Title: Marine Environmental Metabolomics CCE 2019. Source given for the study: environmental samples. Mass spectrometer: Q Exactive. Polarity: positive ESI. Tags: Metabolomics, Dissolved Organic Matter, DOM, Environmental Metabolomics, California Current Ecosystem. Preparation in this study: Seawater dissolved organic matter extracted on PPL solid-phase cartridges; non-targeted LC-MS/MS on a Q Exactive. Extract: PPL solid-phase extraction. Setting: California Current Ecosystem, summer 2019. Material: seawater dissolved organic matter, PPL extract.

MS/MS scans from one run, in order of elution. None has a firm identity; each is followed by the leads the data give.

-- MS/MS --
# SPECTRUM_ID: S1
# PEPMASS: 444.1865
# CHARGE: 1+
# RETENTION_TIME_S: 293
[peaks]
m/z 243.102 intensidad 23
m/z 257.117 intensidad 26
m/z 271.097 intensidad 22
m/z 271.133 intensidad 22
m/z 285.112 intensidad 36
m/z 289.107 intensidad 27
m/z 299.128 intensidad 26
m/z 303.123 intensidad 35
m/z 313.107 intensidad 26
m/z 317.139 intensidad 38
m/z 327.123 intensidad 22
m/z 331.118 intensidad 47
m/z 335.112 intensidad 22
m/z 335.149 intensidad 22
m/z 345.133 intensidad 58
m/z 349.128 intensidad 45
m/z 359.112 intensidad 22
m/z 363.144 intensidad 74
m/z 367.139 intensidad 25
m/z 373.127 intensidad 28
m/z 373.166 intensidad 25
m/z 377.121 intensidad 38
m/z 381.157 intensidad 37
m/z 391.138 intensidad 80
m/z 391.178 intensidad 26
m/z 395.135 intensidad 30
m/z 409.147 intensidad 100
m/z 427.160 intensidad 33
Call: Likely formula C20H26O10 ([M+NH4]+, ion C20H30NO10+).

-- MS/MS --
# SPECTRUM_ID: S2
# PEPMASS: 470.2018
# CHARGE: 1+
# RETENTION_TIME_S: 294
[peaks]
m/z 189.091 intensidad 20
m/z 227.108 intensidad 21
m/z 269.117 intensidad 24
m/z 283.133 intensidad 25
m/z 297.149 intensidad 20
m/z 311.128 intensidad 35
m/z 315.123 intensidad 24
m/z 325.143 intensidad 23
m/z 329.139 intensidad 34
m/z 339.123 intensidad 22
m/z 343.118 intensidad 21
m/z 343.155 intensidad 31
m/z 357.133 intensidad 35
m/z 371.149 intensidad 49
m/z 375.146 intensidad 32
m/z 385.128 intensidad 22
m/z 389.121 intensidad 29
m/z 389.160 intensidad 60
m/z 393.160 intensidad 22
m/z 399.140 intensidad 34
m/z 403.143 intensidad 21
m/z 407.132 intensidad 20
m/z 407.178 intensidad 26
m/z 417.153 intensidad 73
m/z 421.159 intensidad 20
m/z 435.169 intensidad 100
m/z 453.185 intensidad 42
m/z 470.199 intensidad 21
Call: Likely formula C22H28O10 ([M+NH4]+, ion C22H32NO10+).

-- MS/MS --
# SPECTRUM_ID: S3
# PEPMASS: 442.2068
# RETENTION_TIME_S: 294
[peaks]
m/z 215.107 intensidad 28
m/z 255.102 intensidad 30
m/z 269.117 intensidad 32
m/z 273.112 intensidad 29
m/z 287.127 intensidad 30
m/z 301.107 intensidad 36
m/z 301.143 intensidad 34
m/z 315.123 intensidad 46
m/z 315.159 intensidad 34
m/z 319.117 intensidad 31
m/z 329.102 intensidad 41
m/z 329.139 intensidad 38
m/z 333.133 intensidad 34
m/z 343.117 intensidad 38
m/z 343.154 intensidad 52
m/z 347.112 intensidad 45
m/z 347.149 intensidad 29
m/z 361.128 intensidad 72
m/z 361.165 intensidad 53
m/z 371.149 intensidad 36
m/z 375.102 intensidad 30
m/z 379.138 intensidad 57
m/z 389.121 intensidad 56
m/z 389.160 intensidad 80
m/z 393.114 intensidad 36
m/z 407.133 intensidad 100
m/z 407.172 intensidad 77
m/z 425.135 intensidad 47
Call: Likely formula C21H28O9 ([M+NH4]+, ion C21H32NO9+).

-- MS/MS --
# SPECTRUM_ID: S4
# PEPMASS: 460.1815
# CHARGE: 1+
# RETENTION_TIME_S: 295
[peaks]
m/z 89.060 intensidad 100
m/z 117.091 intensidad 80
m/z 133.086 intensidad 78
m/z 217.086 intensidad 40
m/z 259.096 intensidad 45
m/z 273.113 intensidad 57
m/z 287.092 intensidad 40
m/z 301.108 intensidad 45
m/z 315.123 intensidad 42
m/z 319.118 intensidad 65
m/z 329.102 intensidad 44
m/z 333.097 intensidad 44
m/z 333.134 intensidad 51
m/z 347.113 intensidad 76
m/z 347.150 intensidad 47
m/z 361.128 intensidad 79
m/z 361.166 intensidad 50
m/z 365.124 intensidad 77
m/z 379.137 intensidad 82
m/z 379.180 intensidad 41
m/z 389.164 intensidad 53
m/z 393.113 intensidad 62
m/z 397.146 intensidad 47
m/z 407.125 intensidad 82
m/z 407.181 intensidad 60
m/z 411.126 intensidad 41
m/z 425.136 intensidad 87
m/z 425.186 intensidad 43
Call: Best ion formula, uncertain: C20H30NO11+. Estimated probability 0.85.
Peak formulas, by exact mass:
- 89.060 C4H9O2+
- 117.091 C6H13O2+
- 217.086 C13H13O3+
- 301.108 C17H17O5+
- 315.123 C18H19O5+
- 319.118 C17H19O6+
- 329.102 C18H17O6+
- 333.134 C18H21O6+
- 347.150 C19H23O6+
- 365.124 C18H21O8+ loss of C2H9NO3
- 407.181 C17H29NO10+•

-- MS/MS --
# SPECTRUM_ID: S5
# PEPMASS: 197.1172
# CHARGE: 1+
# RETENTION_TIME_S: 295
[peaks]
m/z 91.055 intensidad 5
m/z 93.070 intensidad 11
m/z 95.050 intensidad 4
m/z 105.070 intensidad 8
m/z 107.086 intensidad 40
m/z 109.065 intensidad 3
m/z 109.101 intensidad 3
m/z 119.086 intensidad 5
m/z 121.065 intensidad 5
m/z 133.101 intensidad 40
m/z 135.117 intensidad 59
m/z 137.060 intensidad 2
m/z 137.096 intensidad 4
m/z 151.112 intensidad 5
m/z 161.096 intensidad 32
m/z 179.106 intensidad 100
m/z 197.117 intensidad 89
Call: Likely Loliolide, CC1(C)CC(O)CC2(C)OC(=O)C=C12 or a close isomer (C11H16O3, [M+H]+). Class: Benzofurans. Estimated probability 0.81.
Peak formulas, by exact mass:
- 91.055 C7H7+
- 93.070 C7H9+
- 105.070 C8H9+ loss of C3H8O3
- 107.086 C8H11+ loss of C3H6O3
- 119.086 C9H11+ loss of C2H6O3
- 121.065 C8H9O+ loss of C3H8O2
- 135.117 C10H15+ loss of CH2O3
- 137.096 C9H13O+ loss of C2H4O2
- 151.112 C10H15O+ loss of CH2O2
- 161.096 C11H13O+ loss of 2 H2O
- 179.106 C11H15O2+ loss of H2O
- 197.117 C11H17O3+ (precursor)
Candidates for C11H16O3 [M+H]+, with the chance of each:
- 0.50 Loliolide, CC1(C)CC(O)CC2(C)OC(=O)C=C12
- 0.50 none of these

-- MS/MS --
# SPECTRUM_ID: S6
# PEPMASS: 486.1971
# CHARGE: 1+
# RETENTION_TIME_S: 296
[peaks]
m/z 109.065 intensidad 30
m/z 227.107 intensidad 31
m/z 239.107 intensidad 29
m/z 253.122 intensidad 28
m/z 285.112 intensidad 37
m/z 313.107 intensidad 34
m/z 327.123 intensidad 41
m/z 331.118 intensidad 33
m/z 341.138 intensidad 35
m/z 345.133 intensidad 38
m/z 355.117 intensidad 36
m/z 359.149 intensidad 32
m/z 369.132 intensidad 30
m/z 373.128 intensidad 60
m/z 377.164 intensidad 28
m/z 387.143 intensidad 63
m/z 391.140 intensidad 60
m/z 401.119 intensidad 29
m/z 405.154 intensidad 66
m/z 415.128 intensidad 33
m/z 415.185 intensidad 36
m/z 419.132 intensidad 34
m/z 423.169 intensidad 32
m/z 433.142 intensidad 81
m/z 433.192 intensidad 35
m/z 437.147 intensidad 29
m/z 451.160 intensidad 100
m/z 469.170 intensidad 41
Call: Composition C22H32NO11+; not identified further.

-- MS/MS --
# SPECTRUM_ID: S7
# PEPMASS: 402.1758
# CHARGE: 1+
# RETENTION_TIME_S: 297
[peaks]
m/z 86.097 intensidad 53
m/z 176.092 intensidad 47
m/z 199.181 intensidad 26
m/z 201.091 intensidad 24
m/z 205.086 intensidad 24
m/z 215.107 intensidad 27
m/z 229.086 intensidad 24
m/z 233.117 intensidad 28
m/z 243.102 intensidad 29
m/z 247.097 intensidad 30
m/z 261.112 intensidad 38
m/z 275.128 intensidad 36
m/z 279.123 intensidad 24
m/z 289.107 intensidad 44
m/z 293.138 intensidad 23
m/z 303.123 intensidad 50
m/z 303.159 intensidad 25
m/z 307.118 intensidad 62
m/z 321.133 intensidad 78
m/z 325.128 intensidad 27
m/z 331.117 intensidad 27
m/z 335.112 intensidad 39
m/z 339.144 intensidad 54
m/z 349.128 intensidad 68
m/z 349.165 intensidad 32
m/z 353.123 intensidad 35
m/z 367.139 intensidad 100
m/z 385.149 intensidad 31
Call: Composition C18H28NO9+; not identified further. Estimated probability 1.00.
Peak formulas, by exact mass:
- 176.092 C7H14NO4+
- 201.091 C13H13O2+
- 205.086 C12H13O3+
- 215.107 C14H15O2+
- 243.102 C15H15O3+
- 261.112 C15H17O4+
- 275.128 C16H19O4+
- 279.123 C15H19O5+
- 289.107 C16H17O5+
- 293.138 C16H21O5+
- 303.123 C17H19O5+ loss of CH9NO4
- 307.118 C16H19O6+ loss of C2H9NO3
- 321.133 C17H21O6+ loss of CH7NO3
- 325.128 C16H21O7+ loss of C2H7NO2
- 339.144 C17H23O7+ loss of CH5NO2

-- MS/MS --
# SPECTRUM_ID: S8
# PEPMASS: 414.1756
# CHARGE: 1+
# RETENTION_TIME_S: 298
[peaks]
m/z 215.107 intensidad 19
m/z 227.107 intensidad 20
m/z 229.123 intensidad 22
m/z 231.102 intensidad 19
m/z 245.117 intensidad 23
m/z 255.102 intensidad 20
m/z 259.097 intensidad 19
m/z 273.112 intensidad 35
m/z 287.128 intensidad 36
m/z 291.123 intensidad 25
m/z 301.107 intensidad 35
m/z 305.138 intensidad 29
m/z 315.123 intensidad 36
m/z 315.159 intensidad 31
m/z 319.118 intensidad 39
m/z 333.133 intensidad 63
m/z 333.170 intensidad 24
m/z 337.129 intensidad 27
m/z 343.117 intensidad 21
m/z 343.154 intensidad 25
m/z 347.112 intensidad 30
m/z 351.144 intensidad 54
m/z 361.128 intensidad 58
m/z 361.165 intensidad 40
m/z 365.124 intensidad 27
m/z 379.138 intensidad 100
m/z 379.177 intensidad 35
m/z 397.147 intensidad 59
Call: Likely formula C19H24O9 ([M+NH4]+, ion C19H28NO9+).
